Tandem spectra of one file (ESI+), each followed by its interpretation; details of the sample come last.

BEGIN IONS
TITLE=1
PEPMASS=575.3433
125.0962 24 C8H13O+
171.1011 31 C9H15O3+
189.1133 15
227.1280 78 C12H19O4+
228.1292 12
245.1395 29
369.2281 54 C20H33O6+
387.2379 100 C20H35O7+
388.2397 24
397.2209 23 C21H33O7+
415.2326 57 C21H35O8+
539.3254 42
557.3317 74 C29H49O10+ (H2O lost)
558.3388 24 C29H50O10+•
END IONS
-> Ion formula probably C29H51O11+. Retention 5.0 min.

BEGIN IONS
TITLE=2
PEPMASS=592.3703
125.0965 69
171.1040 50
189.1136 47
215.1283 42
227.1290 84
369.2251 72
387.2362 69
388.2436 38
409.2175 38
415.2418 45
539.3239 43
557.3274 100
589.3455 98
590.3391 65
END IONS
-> Composition C29H54NO11+; not identified further. A better scan would help confirm this. Retention 5.0 min.

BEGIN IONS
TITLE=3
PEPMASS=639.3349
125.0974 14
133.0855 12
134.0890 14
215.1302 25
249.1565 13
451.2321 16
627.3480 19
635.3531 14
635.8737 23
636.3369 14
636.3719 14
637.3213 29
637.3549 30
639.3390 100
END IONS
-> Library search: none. Formula: undetermined. Retention 5.0 min.

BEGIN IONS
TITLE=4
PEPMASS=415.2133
91.0541 8 C7H7+
107.0855 5 C8H11+
119.0862 100 C9H11+
120.0888 15
135.0811 9 C9H11O+
144.0593 5
147.0652 6 C6H11O4+
147.0836 6
301.1396 5
301.1981 5
384.1951 6
405.7376 6
413.2822 6
415.2132 13 C24H31O6+ (precursor)
END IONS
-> Composition C24H31O6+; not identified further. A better scan would help confirm this. Confidence 0.92. Retention 5.0 min.

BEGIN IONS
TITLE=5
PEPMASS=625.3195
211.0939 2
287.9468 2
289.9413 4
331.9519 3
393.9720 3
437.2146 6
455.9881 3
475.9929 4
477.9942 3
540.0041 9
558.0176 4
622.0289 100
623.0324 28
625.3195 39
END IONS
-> Ion formula probably C30H50NaO12+. Another ion of the same compound would help confirm this. Much of the strong signal is not assigned to this ion. Retention 5.1 min.

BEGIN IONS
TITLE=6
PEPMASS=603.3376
125.0954 11 C8H13O+
153.0906 7 C9H13O2+
171.1019 13 C9H15O3+
189.1101 8
227.1279 55 C12H19O4+
397.2223 55 C21H33O7+
398.2232 10
415.2325 100 C21H35O8+
416.2366 22
549.3028 7 C30H45O9+ (3 H2O lost)
567.3171 34 C30H47O10+ (2 H2O lost)
568.3206 15
585.3271 38 C30H49O11+ (H2O lost)
586.3306 17
END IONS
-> Ion formula probably C30H51O12+. Retention 5.1 min.

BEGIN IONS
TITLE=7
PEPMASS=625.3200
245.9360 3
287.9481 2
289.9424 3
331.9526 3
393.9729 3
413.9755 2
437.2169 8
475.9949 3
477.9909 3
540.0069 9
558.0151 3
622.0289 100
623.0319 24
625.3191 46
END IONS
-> Ion formula probably C30H50NaO12+. Another ion of the same compound would help confirm this. Much of the strong signal is not assigned to this ion. Retention 5.1 min.

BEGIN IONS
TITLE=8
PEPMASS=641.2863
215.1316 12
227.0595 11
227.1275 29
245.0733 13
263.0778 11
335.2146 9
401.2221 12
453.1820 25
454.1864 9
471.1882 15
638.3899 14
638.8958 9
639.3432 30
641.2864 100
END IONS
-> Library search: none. Formula: undetermined. Retention 5.1 min.

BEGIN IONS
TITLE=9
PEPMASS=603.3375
125.0963 13 C8H13O+
153.0888 7
171.1012 17 C9H15O3+
189.1109 8
227.1280 46 C12H19O4+
397.2220 54 C21H33O7+
398.2254 13
415.2327 100 C21H35O8+
416.2360 24
567.3173 38 C30H47O10+ (2 H2O lost)
568.3181 12
585.3254 46 C30H49O11+ (H2O lost)
586.3254 16
601.3765 10
END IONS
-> Ion formula probably C30H51O12+. Retention 5.1 min.

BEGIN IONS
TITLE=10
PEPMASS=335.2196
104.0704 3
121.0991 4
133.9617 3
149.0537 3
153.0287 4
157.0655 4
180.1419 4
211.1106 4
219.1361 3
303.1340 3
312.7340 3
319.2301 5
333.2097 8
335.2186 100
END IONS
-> Ion formula probably C18H32NaO4+. A better scan would help confirm this. Retention 5.1 min.

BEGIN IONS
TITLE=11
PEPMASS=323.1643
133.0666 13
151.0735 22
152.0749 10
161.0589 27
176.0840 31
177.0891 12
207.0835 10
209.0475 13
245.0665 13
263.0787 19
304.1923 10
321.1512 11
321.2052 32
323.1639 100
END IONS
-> Ion formula probably C21H23O3+. A better scan would help confirm this. Retention 5.1 min.

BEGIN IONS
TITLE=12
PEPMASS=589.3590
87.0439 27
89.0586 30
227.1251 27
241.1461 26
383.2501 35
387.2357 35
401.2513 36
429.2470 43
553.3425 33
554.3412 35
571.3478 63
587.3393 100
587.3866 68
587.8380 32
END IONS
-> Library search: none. Formula: undetermined. Precursor loses H2O to 571.3478. By mass alone: 87.0439 C4H7O2+. Retention 5.2 min.

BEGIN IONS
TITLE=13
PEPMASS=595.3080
127.1132 7
133.0876 13
139.1117 8 C9H15O+
177.1161 11
239.1680 10
323.2592 11 C20H35O3+
407.2015 10
437.2221 8 C29H29N2O2+
578.3448 7
592.3184 12
592.3550 16
592.8602 8
593.3304 29
595.3133 100 C30H44N4NaO7+ (precursor)
END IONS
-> Ion formula probably C30H44N4NaO7+. Another ion of the same compound would help confirm this. Confidence 0.51. Retention 5.2 min.

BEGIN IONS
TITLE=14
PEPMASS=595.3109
101.0604 5 C5H9O2+
133.0848 6
157.1265 4
177.1151 4 C11H15NO+•
179.1023 5 C6H15N2O4+
199.1319 5 C11H19O3+
211.0963 4
227.1264 5 C11H16N4Na+
407.1992 4
591.8508 5
592.3170 5
592.3541 10
593.3328 13
595.3104 100 C30H44N4NaO7+ (precursor)
END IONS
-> Ion formula probably C30H44N4NaO7+. Another ion of the same compound would help confirm this. Confidence 0.73. Retention 5.2 min.

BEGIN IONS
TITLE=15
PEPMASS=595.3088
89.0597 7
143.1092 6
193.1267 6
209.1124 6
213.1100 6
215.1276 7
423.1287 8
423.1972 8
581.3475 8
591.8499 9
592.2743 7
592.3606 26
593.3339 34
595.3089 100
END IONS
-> Ion formula probably C30H44N4NaO7+. Another ion of the same compound would help confirm this. Retention 5.2 min.

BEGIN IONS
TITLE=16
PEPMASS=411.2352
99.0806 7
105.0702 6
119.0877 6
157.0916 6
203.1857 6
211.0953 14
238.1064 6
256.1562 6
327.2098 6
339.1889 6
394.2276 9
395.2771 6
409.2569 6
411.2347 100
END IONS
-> Composition C20H36NaO7+; not identified further. Another ion of the same compound would help confirm this. Retention 5.3 min.

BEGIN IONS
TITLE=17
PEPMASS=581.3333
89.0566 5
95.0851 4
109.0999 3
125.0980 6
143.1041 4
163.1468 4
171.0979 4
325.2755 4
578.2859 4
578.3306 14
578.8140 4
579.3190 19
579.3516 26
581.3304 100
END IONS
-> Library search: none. Formula: undetermined. By mass alone: 95.0851 C7H11+. Retention 5.3 min.

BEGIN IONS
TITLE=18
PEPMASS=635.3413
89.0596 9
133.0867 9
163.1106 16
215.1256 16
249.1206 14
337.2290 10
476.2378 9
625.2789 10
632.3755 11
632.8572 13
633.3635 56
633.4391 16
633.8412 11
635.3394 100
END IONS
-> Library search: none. Formula: undetermined. By mass alone: 89.0596 C4H9O2+. Retention 5.3 min.

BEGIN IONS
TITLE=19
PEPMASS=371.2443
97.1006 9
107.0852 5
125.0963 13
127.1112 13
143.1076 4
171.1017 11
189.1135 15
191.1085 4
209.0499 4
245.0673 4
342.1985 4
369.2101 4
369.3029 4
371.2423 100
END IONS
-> Ion formula probably C20H35O6+. A better scan would help confirm this. Retention 5.3 min.

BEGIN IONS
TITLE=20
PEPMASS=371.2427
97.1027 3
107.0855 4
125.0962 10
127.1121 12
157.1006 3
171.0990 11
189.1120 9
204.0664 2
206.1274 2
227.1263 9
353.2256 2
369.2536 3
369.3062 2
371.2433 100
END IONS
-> Ion formula probably C20H35O6+. Retention 5.4 min.

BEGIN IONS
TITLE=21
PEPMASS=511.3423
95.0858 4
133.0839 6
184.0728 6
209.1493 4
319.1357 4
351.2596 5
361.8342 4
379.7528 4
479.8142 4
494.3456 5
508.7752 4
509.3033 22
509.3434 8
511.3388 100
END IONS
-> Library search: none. Formula: undetermined. By mass alone: 95.0858 C7H11+. Retention 5.4 min.

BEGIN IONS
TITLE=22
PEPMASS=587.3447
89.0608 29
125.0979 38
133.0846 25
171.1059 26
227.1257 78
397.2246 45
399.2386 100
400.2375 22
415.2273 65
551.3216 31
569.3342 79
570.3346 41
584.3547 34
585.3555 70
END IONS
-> Ion formula probably C30H51O11+. A better scan would help confirm this. Retention 5.4 min.

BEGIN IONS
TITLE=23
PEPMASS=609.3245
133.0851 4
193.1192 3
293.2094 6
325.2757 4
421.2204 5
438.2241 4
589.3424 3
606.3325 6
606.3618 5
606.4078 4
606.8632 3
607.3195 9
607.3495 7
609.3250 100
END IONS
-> Ion formula probably C30H50NaO11+. Another ion of the same compound would help confirm this. Retention 5.4 min.

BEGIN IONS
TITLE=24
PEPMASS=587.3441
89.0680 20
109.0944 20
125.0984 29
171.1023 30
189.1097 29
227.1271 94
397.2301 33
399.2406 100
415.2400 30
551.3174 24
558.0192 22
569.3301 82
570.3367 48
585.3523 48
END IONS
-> Ion formula probably C30H51O11+. A better scan would help confirm this. Retention 5.4 min.

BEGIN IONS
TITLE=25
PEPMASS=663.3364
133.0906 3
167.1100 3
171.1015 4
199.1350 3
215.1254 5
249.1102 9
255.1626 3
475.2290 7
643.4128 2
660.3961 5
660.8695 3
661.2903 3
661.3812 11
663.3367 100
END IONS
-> Ion formula probably C33H52NaO12+. A better scan would help confirm this. Retention 5.4 min.

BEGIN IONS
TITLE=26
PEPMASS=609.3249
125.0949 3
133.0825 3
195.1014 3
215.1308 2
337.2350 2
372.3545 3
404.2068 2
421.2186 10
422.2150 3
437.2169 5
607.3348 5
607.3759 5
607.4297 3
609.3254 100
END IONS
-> Ion formula probably C30H50NaO11+. Another ion of the same compound would help confirm this. Retention 5.4 min.

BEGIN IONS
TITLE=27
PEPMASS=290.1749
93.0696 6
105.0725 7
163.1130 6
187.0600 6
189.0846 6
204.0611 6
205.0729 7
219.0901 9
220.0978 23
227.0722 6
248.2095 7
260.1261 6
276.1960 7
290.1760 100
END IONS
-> Ion formula probably C17H24NO3+. Retention 5.4 min.

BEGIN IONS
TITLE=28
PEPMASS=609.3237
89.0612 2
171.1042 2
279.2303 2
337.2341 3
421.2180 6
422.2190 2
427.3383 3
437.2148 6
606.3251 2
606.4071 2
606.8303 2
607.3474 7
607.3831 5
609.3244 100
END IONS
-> Ion formula probably C30H50NaO11+. Another ion of the same compound would help confirm this. Retention 5.4 min.

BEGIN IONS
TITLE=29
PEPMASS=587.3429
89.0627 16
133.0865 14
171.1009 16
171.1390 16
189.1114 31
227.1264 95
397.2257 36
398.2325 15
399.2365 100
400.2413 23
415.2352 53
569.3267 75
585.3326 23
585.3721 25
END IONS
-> Ion formula probably C30H51O11+. A better scan would help confirm this. Retention 5.4 min.
